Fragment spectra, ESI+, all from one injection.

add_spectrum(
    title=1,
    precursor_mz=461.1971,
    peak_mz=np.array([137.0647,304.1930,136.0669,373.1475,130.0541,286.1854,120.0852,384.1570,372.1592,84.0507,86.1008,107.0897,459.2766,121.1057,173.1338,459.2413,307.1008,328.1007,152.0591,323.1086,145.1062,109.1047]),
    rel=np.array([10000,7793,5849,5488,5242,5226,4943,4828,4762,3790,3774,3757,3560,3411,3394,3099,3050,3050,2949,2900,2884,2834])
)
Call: No confident formula. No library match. Observed at 4.6 min.

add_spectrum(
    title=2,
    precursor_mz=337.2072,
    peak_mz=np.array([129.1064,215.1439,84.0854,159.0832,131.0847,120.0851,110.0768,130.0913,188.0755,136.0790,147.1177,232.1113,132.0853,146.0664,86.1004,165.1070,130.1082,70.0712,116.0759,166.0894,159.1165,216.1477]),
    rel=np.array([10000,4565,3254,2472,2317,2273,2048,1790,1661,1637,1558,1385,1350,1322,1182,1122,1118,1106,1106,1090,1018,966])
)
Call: No confident formula. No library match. Observed at 2.6 min.

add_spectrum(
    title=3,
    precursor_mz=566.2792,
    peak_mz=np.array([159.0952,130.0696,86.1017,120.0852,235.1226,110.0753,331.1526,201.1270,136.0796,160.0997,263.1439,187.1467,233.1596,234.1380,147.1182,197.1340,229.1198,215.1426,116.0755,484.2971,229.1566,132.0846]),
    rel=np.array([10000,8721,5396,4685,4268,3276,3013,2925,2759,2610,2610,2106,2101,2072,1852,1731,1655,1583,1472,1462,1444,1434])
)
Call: No confident formula. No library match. Observed at 3.9 min.

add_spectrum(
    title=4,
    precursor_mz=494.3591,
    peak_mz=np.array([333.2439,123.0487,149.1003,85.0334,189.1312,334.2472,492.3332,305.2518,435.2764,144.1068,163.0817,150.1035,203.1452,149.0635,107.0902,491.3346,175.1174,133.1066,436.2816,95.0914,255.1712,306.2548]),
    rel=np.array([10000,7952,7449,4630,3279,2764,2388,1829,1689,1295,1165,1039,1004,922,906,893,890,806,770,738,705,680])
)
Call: No confident formula. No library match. Observed at 5.7 min.

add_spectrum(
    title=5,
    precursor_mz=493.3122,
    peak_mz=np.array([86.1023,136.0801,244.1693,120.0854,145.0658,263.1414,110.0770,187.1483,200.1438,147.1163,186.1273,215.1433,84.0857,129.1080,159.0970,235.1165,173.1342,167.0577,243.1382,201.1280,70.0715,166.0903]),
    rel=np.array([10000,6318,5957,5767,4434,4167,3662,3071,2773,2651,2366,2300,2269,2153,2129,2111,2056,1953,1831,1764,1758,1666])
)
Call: No confident formula. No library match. Observed at 3.8 min.

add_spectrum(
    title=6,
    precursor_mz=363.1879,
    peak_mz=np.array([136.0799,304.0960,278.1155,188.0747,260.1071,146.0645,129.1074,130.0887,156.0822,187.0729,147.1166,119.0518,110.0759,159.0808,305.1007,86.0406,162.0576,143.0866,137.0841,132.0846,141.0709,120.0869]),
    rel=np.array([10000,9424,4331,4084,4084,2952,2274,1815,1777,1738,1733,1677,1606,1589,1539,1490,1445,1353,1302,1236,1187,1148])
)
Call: No confident formula. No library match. Observed at 2.5 min.

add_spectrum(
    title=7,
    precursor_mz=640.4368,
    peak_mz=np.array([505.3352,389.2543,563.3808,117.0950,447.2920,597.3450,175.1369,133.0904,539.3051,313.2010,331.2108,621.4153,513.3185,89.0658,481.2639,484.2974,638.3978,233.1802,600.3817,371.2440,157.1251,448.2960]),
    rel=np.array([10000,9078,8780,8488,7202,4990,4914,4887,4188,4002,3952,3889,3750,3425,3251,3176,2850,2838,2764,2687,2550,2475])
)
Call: Ranked ion formulas (unconfirmed): C34H62N3O6S+, score 0.15. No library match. Observed at 8.9 min.

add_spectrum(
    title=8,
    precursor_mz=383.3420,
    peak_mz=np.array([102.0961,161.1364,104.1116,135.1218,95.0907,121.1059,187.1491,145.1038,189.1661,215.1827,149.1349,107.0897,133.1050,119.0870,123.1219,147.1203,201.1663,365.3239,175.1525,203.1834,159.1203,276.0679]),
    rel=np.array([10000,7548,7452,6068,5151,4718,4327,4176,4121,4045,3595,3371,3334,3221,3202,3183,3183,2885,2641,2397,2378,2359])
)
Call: No confident formula. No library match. Observed at 6.0 min.

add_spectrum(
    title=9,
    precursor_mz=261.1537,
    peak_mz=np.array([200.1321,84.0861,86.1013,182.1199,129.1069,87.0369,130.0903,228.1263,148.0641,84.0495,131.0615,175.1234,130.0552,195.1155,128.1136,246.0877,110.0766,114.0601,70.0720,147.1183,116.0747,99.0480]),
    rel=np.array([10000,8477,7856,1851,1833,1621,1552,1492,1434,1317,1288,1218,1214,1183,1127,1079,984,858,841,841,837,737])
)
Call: No confident formula. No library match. Observed at 0.8 min.

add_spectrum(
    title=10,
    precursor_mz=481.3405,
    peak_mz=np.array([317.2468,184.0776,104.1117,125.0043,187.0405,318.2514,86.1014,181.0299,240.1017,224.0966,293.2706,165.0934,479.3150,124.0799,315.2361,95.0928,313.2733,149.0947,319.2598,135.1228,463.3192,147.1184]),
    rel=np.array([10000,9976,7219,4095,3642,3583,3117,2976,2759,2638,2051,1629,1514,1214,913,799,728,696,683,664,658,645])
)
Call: No confident formula. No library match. Observed at 7.0 min.

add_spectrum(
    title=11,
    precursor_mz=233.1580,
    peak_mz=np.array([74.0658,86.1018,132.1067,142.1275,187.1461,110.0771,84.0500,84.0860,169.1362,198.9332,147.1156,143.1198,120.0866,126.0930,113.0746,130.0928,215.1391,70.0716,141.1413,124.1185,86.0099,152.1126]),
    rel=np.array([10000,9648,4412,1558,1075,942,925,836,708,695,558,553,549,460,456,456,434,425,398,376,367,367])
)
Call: No confident formula. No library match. Observed at 1.3 min.

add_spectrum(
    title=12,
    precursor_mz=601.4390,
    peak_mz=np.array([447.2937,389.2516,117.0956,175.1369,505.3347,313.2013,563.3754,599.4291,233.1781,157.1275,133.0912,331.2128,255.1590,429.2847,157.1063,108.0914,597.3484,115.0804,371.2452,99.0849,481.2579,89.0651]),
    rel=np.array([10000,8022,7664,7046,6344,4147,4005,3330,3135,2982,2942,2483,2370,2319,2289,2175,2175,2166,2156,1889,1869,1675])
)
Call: No confident formula. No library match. Observed at 8.5 min.

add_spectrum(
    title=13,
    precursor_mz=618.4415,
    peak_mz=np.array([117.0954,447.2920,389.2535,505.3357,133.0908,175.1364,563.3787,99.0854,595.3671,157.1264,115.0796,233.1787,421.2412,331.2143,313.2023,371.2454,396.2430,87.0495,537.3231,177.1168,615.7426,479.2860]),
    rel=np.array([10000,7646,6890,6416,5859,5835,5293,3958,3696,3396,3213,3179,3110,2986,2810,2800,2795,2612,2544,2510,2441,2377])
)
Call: Ion formula probably C29H64NO12+. The call may need more than this one scan. Much of the strong signal is not assigned to this ion. Observed at 9.3 min.

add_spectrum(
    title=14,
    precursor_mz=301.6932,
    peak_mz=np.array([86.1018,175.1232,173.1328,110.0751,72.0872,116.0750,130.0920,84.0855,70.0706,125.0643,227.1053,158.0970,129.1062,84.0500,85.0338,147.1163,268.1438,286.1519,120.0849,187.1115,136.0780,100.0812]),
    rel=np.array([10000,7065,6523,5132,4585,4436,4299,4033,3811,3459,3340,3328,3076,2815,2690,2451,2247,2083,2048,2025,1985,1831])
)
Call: No confident formula. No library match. Observed at 2.7 min.

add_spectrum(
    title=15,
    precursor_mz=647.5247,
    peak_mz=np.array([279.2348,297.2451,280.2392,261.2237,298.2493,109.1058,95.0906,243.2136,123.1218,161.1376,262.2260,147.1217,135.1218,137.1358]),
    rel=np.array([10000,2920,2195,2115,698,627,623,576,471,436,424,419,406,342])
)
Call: Ranked ion formulas (unconfirmed): C40H71O6+, score 0.18; C35H71N2O8+, score 0.14. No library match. Observed at 6.3 min.

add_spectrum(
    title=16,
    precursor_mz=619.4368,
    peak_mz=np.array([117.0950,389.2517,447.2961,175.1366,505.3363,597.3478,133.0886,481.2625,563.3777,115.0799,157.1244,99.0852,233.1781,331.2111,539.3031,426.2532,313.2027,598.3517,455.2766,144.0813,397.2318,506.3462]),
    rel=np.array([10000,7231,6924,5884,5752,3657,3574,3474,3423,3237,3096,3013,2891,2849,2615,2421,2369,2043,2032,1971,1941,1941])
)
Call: Precursor loses C4H8 to 563.3777. No confident formula. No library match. Observed at 8.7 min.

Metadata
Organism: Mus musculus
MS platform: impact
Preparation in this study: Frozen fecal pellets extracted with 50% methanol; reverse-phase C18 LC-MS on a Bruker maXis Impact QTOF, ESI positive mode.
Treatment: uninfected control
Time: day 17 post-infection
Infection phase: post
Health: healthy
Latitude and longitude as deposited: 32.84 N, 117.26 W
Material: feces
Method: LC-MS C18 positive ESI, maXis Impact
Extract: 50% methanol
